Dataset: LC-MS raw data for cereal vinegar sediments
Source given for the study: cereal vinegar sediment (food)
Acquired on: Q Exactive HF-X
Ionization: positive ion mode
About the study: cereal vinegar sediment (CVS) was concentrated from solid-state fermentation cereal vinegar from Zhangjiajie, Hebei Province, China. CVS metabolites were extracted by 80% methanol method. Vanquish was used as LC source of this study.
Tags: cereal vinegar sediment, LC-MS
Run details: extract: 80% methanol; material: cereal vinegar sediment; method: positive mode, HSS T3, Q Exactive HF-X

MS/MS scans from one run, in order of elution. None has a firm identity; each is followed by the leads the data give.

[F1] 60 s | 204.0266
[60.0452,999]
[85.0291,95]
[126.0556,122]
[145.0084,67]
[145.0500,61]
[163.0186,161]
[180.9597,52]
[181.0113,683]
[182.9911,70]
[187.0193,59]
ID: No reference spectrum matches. No formula scored well. By mass alone: 85.0291 C4H5O2+.

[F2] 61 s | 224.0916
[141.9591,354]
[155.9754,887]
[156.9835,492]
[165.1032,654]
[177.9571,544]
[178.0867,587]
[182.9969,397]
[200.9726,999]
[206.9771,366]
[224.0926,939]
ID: Tentative composition C11H14NO4+. Some main peaks are unassigned, so the spectrum may be mixed.

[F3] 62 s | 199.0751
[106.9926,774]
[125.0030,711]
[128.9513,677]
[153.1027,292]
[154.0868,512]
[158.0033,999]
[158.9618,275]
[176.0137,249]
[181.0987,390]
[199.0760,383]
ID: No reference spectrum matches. No formula scored well.

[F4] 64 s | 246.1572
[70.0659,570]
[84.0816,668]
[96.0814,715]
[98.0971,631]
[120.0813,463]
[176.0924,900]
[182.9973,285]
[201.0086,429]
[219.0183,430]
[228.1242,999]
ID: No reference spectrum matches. Formula candidates: C12H21N3NaO+ (score 0.11, explains 62%). By mass alone: 120.0813 C8H10N+, 98.0971 C6H12N+, 96.0814 C6H10N+, 84.0816 C5H10N+, 70.0659 C4H8N+. Often a marker: 120.0813 (phenylalanine immonium), 84.0816 (lysine or pipecolate immonium), 70.0659 (proline immonium); isomers are possible.

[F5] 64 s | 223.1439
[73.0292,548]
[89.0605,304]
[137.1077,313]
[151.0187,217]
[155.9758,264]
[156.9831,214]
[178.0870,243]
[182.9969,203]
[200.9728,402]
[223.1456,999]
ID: Tentative composition C12H19N2O2+.

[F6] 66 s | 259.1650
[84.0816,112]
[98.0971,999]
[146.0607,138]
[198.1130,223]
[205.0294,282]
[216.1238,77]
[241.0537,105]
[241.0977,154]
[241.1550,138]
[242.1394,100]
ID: Tentative composition C12H23N2O4+. Estimated probability 0.52.
Annotated peaks: m/z 84.0816 C5H10N+ | m/z 98.0971 C6H12N+ | m/z 146.0607 C9H8NO+ | m/z 198.1130 C10H16NO3+ (C2H7NO lost) | m/z 216.1238 C10H18NO4+ (C2H5N lost) | m/z 241.1550 C12H21N2O3+ (H2O lost) | m/z 242.1394 C12H20NO4+ (NH3 lost)

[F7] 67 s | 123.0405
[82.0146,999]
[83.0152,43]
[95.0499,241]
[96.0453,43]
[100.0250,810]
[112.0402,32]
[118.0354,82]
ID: Probably not a sample metabolite as such: magnesium adduct ion, MgC4H7N2O+. Estimated probability 0.75.

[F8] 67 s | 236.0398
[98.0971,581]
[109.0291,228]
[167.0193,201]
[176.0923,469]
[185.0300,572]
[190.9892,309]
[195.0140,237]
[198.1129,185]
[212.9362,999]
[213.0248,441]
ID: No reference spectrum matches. No formula scored well. By mass alone: 109.0291 C6H5O2+.
